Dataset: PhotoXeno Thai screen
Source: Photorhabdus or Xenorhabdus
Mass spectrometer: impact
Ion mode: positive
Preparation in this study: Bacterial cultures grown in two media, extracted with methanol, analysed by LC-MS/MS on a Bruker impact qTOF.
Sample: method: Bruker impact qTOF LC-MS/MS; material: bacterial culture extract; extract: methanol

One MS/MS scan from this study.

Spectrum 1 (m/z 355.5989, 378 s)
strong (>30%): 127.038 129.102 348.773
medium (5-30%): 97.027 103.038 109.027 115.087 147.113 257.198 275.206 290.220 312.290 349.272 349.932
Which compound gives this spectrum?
Fragments with one fitting formula: 115.087 C5H11N2O+, 103.038 C4H7O3+. No confident formula. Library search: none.
